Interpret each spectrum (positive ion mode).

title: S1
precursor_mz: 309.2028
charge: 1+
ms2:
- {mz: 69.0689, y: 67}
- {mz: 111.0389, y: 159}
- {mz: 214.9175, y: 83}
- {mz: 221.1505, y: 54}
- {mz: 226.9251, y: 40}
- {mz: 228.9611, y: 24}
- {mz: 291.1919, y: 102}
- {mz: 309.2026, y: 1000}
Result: Composition C16H30NaO4+; not identified further. It comes off at 16.4 min.

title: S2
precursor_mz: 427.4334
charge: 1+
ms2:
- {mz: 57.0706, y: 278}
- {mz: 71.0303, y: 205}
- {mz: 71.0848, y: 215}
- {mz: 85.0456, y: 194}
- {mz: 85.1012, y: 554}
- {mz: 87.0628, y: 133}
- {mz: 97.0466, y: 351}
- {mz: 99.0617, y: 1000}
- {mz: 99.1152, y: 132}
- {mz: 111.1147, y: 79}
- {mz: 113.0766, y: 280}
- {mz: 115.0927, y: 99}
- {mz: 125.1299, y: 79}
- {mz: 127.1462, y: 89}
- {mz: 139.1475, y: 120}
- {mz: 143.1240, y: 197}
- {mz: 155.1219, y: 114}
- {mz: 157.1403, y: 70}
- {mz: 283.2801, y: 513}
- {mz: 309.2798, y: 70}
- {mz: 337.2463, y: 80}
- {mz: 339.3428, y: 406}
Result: No formula scored well. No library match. It comes off at 16.4 min.

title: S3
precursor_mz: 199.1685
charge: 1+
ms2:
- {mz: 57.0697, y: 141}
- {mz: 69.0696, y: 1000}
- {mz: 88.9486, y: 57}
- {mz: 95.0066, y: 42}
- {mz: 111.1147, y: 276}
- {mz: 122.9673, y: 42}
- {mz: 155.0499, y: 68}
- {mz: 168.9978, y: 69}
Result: Composition C12H23O2+; not identified further. A better scan would help confirm this. (p = 0.98). It comes off at 16.4 min.
Peak formulas, by exact mass: m/z 69.0696 C5H9+ loss of C7H14O2; m/z 57.0697 C4H9+ loss of C8H14O2

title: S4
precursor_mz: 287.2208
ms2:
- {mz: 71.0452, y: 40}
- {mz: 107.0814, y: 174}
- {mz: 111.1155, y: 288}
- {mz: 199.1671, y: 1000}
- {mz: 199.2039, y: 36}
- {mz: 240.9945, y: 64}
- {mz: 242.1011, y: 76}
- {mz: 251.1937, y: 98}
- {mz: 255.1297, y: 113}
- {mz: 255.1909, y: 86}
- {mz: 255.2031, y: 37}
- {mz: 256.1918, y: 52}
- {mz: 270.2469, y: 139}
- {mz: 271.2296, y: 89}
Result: Likely formula C16H30O4 ([M+H]+, ion C16H31O4+). (p = 0.88). It comes off at 16.4 min.
Possible structures for C16H30O4 [M+H]+ (probability): 2,2,4-Trimethyl-1,3-pentadienol diisobutyrate, CC(C)C(=O)OCC(C)(C)C(OC(=O)C(C)C)C(C)C, p=0.39; 2,4,4-trimethylpentane-1,3-diyl bis(2-methylpropanoate), CC(C)C(=O)OCC(C)C(OC(=O)C(C)C)C(C)(C)C, p=0.05; other, p=0.56
Peak formulas, by exact mass: m/z 199.1671 C12H23O2+ loss of C4H8O2; m/z 111.1155 C8H15+ loss of C8H16O4

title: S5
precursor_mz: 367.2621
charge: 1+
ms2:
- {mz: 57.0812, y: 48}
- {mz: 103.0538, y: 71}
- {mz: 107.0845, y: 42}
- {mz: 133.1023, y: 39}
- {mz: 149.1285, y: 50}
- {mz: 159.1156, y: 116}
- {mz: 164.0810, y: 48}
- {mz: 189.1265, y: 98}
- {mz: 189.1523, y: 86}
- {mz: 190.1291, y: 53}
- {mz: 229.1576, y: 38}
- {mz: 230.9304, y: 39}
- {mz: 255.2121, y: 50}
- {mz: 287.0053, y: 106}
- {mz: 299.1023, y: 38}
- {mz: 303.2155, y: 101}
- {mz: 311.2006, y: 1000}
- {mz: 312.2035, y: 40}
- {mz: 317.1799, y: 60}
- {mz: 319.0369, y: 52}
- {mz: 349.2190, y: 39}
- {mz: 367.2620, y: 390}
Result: Tentative composition C25H35O2+. (p = 0.81). It comes off at 16.4 min.
Peak formulas, by exact mass: m/z 367.2620 C25H35O2+ (precursor); m/z 311.2006 C21H27O2+ loss of C4H8; m/z 189.1265 C13H17O+ loss of C12H18O; m/z 159.1156 C12H15+; m/z 107.0845 C8H11+; m/z 103.0538 C8H7+

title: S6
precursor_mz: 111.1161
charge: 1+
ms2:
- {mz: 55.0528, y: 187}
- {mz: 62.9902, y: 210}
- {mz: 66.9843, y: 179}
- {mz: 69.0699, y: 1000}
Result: Likely formula C8H16O ([M+H-H2O]+, ion C8H15+). A better scan would help confirm this. (p = 0.80). It comes off at 16.4 min.
Possible structures for C8H16O [M+H-H2O]+ (probability): Octanal, CCCCCCCC=O, p=0.17; 1-Octen-3-ol, C=CC(O)CCCCC, p=0.11; 2-Octanone, CCCCCCC(C)=O, p=0.05; other, p=0.67
Peak formulas, by exact mass: m/z 69.0699 C5H9+ loss of C3H6

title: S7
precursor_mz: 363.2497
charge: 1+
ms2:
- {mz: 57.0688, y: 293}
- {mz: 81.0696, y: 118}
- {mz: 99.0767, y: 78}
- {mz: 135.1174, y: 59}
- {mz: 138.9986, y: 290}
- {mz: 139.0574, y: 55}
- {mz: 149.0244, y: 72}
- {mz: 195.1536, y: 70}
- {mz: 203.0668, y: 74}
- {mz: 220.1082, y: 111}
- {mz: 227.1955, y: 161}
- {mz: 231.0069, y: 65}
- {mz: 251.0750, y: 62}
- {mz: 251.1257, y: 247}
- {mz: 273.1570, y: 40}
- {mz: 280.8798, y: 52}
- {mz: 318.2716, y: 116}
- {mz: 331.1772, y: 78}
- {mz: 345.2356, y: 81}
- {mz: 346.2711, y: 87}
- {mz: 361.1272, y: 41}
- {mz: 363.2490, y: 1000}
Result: Tentative composition C20H36NaO4+. It comes off at 16.4 min.

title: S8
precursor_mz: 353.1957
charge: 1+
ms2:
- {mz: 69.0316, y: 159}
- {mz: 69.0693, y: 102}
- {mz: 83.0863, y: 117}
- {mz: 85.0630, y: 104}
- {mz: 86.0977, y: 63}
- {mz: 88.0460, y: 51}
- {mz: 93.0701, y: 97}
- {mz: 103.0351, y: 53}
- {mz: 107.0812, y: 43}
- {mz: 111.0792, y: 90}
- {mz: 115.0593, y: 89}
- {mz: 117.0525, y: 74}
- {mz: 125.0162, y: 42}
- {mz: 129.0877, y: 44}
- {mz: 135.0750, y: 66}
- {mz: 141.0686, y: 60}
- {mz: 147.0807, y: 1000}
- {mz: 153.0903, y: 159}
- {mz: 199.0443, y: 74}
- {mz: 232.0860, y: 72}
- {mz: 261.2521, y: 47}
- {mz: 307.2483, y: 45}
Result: Likely formula C19H28O6 ([M+H]+, ion C19H29O6+). A better scan would help confirm this. (p = 0.81). It comes off at 16.4 min.
Peak formulas, by exact mass: m/z 153.0903 C9H13O2+; m/z 147.0807 C10H11O+; m/z 141.0686 C11H9+; m/z 111.0792 C7H11O+; m/z 93.0701 C7H9+; m/z 69.0693 C5H9+

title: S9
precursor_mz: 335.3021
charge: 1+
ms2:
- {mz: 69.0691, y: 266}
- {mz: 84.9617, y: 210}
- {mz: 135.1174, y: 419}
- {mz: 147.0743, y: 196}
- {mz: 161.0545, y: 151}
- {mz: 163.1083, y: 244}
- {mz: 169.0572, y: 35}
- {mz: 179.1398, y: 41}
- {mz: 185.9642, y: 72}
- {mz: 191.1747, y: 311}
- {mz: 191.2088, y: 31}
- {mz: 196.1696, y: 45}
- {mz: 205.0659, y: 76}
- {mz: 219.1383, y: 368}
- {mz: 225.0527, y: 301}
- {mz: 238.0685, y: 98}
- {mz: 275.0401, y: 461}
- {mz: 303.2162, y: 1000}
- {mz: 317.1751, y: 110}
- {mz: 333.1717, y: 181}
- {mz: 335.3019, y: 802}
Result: Composition C19H40N2NaO+; not identified further. This ion alone may not settle the call. It comes off at 16.4 min.

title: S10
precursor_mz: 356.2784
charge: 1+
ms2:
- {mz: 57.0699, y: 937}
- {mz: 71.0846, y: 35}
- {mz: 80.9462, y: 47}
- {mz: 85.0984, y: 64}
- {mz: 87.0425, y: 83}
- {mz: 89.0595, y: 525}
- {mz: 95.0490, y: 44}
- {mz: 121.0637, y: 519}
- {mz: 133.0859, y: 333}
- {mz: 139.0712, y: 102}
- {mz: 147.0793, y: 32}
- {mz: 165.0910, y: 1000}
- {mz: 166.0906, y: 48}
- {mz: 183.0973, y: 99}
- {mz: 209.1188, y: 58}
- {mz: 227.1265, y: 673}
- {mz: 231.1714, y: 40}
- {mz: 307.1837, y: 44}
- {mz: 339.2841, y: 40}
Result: Likely CC(C)(C)CC(C)(C)c1ccc(OCCOCCOCCO)cc1 (C20H34O4, [M+NH4]+). (p = 0.71). It comes off at 16.4 min.
Possible structures for C20H34O4 [M+NH4]+ (probability): CC(C)(C)CC(C)(C)c1ccc(OCCOCCOCCO)cc1, p=0.71; other, p=0.29
Peak formulas, by exact mass: m/z 227.1265 C12H19O4+ (piece *c1ccc(OCCOCCOCCO)cc1); m/z 165.0910 C10H13O2+ loss of C10H25NO2; m/z 121.0637 C8H9O+; m/z 95.0490 C6H7O+; m/z 57.0699 C4H9+ (piece *C(C)(C)C)

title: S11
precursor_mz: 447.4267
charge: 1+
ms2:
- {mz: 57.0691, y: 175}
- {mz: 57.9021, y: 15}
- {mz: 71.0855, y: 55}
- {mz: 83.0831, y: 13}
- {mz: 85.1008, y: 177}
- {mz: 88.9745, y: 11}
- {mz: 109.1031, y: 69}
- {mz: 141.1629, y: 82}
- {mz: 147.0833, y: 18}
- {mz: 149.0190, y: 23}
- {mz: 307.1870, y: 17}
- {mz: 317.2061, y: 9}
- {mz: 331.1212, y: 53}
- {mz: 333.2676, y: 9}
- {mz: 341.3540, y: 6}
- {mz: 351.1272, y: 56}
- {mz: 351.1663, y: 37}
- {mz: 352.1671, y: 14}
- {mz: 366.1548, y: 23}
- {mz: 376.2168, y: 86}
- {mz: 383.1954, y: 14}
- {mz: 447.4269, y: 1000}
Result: Tentatively 1-dodecyl-3-tetradecylurea, CCCCCCCCCCCCCCNC(=O)NCCCCCCCCCCCC or a related isomer (C27H56N2O, [M+Na]+). Likely class: Organic carbonic acids and derivatives. This ion alone may not settle the call. (p = 0.64). It comes off at 16.4 min.
Peak formulas, by exact mass: m/z 447.4269 C27H56N2NaO+ (precursor); m/z 141.1629 C10H21+; m/z 85.1008 C6H13+; m/z 71.0855 C5H11+; m/z 57.0691 C4H9+

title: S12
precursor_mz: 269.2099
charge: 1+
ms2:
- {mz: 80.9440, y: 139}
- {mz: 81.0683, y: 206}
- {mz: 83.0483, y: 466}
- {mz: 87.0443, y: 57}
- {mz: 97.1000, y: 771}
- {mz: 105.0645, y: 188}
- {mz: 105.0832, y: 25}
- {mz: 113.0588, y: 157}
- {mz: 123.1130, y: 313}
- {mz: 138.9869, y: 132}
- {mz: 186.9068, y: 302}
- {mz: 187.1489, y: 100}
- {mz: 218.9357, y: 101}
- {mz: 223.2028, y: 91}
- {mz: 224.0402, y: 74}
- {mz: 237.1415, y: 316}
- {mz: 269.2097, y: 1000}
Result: Tentative composition C16H29O3+. It comes off at 16.4 min.

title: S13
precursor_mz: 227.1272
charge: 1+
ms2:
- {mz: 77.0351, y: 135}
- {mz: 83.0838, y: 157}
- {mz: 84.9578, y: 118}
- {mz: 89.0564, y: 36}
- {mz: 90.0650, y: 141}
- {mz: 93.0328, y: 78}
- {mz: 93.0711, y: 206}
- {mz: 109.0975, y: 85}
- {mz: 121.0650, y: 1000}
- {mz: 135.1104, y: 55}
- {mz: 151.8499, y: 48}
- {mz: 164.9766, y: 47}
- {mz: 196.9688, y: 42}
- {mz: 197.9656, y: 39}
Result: Likely 2-[2-(2-phenoxyethoxy)ethoxy]ethanol, OCCOCCOCCOc1ccccc1 (C12H18O4, [M+H]+). A better scan would help confirm this. (p = 0.71). It comes off at 16.4 min.
Possible structures for C12H18O4 [M+H]+ (probability): 2-[2-(2-phenoxyethoxy)ethoxy]ethanol, OCCOCCOCCOc1ccccc1, p=0.71; other, p=0.29
Peak formulas, by exact mass: m/z 121.0650 C8H9O+ (piece *CCOc1ccccc1); m/z 93.0328 C6H5O+ (piece *Oc1ccccc1)

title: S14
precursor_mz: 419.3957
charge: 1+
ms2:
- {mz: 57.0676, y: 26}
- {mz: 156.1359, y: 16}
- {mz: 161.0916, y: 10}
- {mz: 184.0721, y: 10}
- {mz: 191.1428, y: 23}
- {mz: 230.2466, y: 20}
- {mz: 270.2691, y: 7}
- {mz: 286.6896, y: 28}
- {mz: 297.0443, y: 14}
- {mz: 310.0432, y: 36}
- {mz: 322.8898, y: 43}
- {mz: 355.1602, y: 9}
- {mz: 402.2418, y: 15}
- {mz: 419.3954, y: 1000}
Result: Composition C25H52N2NaO+; not identified further. This ion alone may not settle the call. It comes off at 16.5 min.

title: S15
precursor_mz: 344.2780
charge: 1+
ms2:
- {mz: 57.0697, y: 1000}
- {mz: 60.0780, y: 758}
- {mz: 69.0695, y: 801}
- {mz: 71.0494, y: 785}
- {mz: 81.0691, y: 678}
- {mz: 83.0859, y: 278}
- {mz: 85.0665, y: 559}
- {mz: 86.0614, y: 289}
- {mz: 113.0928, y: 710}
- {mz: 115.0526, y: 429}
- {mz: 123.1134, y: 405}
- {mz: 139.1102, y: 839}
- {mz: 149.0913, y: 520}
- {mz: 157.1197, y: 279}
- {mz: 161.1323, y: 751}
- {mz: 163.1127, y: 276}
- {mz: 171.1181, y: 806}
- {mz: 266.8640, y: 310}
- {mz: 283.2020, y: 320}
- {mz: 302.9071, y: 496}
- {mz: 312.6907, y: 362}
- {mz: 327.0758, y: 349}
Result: Tentative composition C19H38NO4+. It comes off at 16.5 min.

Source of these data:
Organism: Mus musculus
Mass spectrometer: 6545 Q-TOF LC/MS
Health: ARDS model
Treatment: sham (no EV treatment)
Material: bronchoalveolar lavage fluid
Latitude and longitude as deposited: 40.00 N, 83.02 W
Extract: chloroform-methanol-water (1:3:1)
Project: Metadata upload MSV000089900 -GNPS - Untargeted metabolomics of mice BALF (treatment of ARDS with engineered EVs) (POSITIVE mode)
